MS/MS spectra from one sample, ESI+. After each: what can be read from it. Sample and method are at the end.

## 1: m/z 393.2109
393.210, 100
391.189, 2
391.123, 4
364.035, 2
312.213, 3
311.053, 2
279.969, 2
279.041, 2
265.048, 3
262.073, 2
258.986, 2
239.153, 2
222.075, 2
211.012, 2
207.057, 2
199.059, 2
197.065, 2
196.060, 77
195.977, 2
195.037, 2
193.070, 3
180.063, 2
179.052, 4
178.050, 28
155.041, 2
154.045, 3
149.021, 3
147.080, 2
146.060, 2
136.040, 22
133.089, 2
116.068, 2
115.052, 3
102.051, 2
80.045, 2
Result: Tentative composition C16H34NaO9+. Another ion of the same compound would help confirm this. Some main peaks are unassigned, so the spectrum may be mixed. Retention 0.8 min.

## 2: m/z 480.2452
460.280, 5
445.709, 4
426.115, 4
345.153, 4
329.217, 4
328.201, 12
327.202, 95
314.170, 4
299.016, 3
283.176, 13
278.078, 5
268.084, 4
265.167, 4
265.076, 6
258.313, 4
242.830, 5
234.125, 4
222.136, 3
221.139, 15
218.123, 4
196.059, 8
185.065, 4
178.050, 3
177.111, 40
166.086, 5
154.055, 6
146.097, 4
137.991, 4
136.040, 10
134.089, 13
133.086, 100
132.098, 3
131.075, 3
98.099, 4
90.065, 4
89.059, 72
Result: Assigned ions: 327.202 C14H31O8+, 133.086 C6H13O3+, 89.059 C4H9O2+. Tentative composition C21H38NO11+. Retention 0.8 min.

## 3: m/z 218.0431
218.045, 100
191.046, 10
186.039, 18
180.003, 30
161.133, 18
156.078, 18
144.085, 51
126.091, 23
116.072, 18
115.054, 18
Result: Composition C9H9NNaO4+; not identified further. Another ion of the same compound would help confirm this. Retention 0.8 min.

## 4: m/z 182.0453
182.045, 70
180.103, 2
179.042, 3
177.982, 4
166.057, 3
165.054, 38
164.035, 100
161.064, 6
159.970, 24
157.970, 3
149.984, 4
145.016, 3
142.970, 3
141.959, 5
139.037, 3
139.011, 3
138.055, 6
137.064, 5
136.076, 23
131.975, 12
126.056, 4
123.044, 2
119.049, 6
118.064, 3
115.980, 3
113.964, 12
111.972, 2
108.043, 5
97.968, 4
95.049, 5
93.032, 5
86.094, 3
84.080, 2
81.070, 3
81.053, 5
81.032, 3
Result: Precursor loses H2O to 164.035. Main product ions: 164.035 C8H6NO3+, 138.055 C7H8NO2+, 108.043 C6H6NO+, 95.049 C6H7O+. Ion C8H8NO4+, likely [M+H]+ of C8H7NO4; structure open. Retention 0.8 min.

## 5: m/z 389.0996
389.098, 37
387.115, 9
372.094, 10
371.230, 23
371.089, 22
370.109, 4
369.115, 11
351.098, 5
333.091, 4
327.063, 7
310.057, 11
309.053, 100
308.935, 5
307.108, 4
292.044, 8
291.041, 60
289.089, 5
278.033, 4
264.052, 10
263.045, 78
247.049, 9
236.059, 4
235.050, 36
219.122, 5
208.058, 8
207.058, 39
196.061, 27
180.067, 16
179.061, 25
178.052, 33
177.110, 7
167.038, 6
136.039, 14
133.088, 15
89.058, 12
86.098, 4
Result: Precursor loses H2O to 371.089. Assigned ions: 371.089 C18H15N2O7+, 196.061 C9H10NO4+, 179.061 C12H7N2+, 136.039 C7H6NO2+. Ion C18H17N2O8+, likely [M+H]+ of C18H16N2O8; structure open. Retention 0.8 min.

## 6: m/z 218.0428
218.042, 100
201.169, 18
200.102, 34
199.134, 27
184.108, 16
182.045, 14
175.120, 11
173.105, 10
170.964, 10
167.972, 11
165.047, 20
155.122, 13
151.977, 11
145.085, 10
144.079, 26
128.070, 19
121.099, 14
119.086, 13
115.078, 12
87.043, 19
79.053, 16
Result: Composition C9H9NNaO4+; not identified further. Another ion of the same compound would help confirm this. Retention 0.8 min.

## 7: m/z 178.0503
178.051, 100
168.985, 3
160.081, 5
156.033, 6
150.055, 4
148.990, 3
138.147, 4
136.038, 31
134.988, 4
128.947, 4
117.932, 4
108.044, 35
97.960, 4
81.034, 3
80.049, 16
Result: Precursor loses CO to 150.055. Composition C9H8NO3+; not identified further. A better scan would help confirm this. Retention 0.9 min.

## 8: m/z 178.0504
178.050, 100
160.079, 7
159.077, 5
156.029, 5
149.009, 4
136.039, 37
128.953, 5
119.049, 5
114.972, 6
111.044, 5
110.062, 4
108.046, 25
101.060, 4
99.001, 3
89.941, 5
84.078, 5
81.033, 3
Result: Precursor loses C2H2O to 136.039. Assigned ions: 136.039 C7H6NO2+, 119.049 C8H7O+, 111.044 C6H7O2+, 81.033 C5H5O+. Ion C9H8NO3+, likely [M+H]+ of C9H7NO3; structure open. Retention 0.8 min.

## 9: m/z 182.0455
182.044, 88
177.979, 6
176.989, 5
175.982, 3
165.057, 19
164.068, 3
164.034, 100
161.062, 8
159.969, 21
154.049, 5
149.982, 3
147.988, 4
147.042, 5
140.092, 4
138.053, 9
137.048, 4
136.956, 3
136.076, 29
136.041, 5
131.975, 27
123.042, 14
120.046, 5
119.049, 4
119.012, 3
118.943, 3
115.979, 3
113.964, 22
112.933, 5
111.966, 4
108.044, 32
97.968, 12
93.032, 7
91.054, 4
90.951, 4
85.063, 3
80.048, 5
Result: Precursor loses H2O to 164.034, C2H2O3 to 108.044. Fragments: 164.034 C8H6NO3+, 108.044 C6H6NO+, 93.032 C6H5O+. Ion C8H8NO4+, likely [M+H]+ of C8H7NO4; structure open. Retention 0.8 min.

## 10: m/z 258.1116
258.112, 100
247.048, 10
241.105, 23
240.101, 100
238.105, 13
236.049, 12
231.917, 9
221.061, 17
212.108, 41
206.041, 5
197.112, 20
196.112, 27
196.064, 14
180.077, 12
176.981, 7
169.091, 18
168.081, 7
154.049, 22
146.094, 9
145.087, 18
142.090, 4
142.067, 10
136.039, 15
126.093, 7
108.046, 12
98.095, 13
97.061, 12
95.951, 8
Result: Precursor loses H2O to 240.101. Fragment formulas: 240.101 C15H14NO2+, 212.108 C14H14NO+, 196.112 C14H14N+, 154.049 C7H8NO3+. Tentative composition C15H16NO3+. Retention 0.9 min.

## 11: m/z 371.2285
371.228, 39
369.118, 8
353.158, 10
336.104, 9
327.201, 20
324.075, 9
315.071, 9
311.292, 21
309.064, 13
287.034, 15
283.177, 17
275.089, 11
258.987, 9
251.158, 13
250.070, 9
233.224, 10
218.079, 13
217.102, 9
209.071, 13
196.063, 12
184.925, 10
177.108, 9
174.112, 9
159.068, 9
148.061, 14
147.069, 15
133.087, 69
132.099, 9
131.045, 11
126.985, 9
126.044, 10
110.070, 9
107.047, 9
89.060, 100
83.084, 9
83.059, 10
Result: Fragments: 133.087 C6H13O3+, 89.060 C4H9O2+. Tentative composition C16H35O9+. Retention 0.9 min.

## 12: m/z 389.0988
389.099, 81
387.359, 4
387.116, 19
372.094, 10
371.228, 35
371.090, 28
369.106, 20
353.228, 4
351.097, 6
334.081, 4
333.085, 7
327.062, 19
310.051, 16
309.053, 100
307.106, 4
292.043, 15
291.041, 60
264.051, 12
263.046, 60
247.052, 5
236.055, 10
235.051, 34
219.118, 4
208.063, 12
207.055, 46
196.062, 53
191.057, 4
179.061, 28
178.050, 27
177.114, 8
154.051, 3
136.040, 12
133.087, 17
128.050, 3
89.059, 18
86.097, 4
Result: Main product ions: 207.055 C13H7N2O+, 179.061 C12H7N2+, 178.050 C9H8NO3+. Ion C18H17N2O8+, likely [M+H]+ of C18H16N2O8; structure open. Retention 0.8 min.

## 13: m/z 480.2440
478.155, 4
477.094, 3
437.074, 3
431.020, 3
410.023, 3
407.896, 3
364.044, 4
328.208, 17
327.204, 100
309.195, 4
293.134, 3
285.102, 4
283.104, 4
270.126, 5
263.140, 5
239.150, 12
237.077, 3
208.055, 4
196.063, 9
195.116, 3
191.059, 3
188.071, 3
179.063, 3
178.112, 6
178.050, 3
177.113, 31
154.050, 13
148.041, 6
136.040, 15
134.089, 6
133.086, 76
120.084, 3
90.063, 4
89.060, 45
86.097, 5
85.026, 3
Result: Fragments: 133.086 C6H13O3+, 89.060 C4H9O2+. Tentative composition C21H38NO11+. Retention 0.8 min.

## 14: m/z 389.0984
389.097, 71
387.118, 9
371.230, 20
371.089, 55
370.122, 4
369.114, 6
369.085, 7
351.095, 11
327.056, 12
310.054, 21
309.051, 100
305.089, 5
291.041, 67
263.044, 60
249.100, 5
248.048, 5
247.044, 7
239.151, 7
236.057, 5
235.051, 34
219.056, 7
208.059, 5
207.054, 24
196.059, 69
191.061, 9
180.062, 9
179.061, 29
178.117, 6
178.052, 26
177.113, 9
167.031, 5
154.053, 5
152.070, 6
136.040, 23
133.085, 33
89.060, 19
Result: Main product ions: 371.089 C18H15N2O7+, 309.051 C16H9N2O5+, 196.059 C9H10NO4+. Ion C18H17N2O8+, likely [M+H]+ of C18H16N2O8; structure open. Retention 0.8 min.

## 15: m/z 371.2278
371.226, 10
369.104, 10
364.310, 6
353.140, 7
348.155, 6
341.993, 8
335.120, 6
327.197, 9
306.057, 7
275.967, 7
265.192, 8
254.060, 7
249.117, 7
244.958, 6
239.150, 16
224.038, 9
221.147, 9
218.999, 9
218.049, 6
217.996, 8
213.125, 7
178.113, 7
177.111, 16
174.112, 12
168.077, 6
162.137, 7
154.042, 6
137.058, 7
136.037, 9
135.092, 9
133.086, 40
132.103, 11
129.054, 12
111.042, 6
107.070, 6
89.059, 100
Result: Fragments: 239.150 C10H23O6+, 177.111 C8H17O4+, 133.086 C6H13O3+, 89.059 C4H9O2+. Tentative composition C16H35O9+. Retention 0.8 min.

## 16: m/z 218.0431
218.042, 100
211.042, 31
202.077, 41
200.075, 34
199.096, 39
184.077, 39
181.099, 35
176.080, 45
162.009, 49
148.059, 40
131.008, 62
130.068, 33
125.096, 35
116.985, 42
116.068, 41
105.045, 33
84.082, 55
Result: Composition C9H9NNaO4+; not identified further. Another ion of the same compound would help confirm this. Retention 0.8 min.

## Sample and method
Organism: Homo sapiens
Mass spectrometer: maXis
Study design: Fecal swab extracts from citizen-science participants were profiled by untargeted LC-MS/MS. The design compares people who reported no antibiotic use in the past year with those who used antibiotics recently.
Sample: extract: 90% ethanol; material: feces (swab extract); method: RP C18 LC-MS/MS positive, maXis qTOF
Project: AMG 500 antibiotics 09222016
MassIVE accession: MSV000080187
